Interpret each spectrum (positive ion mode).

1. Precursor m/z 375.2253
{"peakList": [[84.0809,53,"C5H10N+"],[86.0966,22,"C5H12N+"],[87.0999,3],[88.0394,3],[98.0327,2],[129.1023,100,"C6H13N2O+"],[130.0862,3],[132.1024,7,"C6H14NO2+"],[139.0866,2],[141.0656,3],[143.1182,4],[147.1130,3],[159.0767,5,"C6H11N2O3+"],[171.1117,2],[184.1087,6,"C8H14N3O2+"],[187.0710,4],[189.1236,4],[198.1240,6,"C9H16N3O2+"],[199.1806,2],[200.1839,4],[209.0923,23],[226.1188,34,"C10H16N3O3+"],[226.1400,3],[227.1026,3],[244.0917,4],[244.1297,15,"C10H18N3O4+"],[245.1118,3],[260.1971,6,"C12H26N3O3+"],[262.1393,9,"C10H20N3O5+"],[270.1813,2],[290.2445,2],[340.1880,3],[357.1758,4],[357.2155,6],[358.1981,3],[375.2249,41,"C16H31N4O6+ precursor"]]}
ID: Ion C16H31N4O6+, likely [M+H]+ of C16H30N4O6; structure open. Eluted at 89 s.
Structure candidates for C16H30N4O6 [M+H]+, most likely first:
Asp-Lys-Leu, CC(C)CC(NC(=O)C(CCCCN)NC(=O)C(N)CC(=O)O)C(=O)O: 7%
Asp-Lys-Ile, CCC(C)C(NC(=O)C(CCCCN)NC(=O)C(N)CC(=O)O)C(=O)O: 4%
none of these: 89%

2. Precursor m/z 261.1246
{"peakList": [[84.0445,6,"C4H6NO+"],[84.0810,22,"C5H10N+"],[85.0844,10],[86.0966,15,"C5H12N+"],[88.0217,6],[98.0602,12,"C5H8NO+"],[99.0555,2],[107.0492,19,"C7H7O+"],[110.0713,3],[113.0709,3,"C5H9N2O+"],[120.0807,5,"C8H10N+"],[124.0758,2],[129.1021,9,"C6H13N2O+"],[130.0860,2],[130.1056,3],[132.0480,7],[132.1021,6],[136.0758,61,"C8H10NO+"],[141.0660,2],[142.0864,5,"C7H12NO2+"],[147.0441,5,"C9H7O2+"],[147.1126,3],[148.1160,3],[154.0737,5],[155.0818,13,"C7H11N2O2+"],[156.0769,2],[159.0587,5],[184.0969,3,"C9H14NO3+ (loss of C5H3N)"],[188.1070,3,"C12H14NO+ (loss of C2H3NO2)"],[197.1288,11],[233.1288,8,"C13H17N2O2+ (loss of CO)"],[237.9081,11],[243.1135,3,"C14H15N2O2+ (loss of H2O)"],[243.1343,5],[244.1739,5],[261.1248,100,"C14H17N2O3+ precursor"]]}
ID: Tentatively cyclo(tyrosyl-prolyl), O=C1NC(Cc2ccc(O)cc2)C(=O)N2CCCC12 or a related isomer (C14H16N2O3, [M+H]+). A better scan would help confirm this. Eluted at 87 s.
Structure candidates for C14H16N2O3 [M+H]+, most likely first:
cyclo(tyrosyl-prolyl), O=C1NC(Cc2ccc(O)cc2)C(=O)N2CCCC12: 54%
none of these: 46%

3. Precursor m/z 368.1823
{"peakList": [[86.0964,1],[87.0554,8,"C3H7N2O+"],[114.0914,9,"C6H12NO+"],[115.0505,2],[120.0809,9,"C8H10N+"],[136.0758,9,"C8H10NO+"],[157.0611,4],[159.1130,100,"C7H15N2O2+"],[165.0548,9,"C9H9O3+"],[166.0864,6,"C9H12NO2+"],[175.0715,3],[182.0814,16,"C9H12NO3+"],[187.1080,21,"C8H15N2O3+"],[203.0665,2],[209.0339,1]]}
ID: Tentatively Ser-Val-Tyr, CC(C)C(NC(=O)C(N)CO)C(=O)NC(Cc1ccc(O)cc1)C(=O)O or a related isomer (C17H25N3O6, [M+H]+). Eluted at 90 s.
Structure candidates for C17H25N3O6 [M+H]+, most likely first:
Ser-Val-Tyr, CC(C)C(NC(=O)C(N)CO)C(=O)NC(Cc1ccc(O)cc1)C(=O)O: 32%
Val-Ser-Tyr, CC(C)C(N)C(=O)NC(CO)C(=O)NC(Cc1ccc(O)cc1)C(=O)O: 9%
none of these: 59%

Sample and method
Organism or sample type: Bacillus subtilis
MS platform: Q Exactive
Project: Bacillus-Fungus interaction IV
Repository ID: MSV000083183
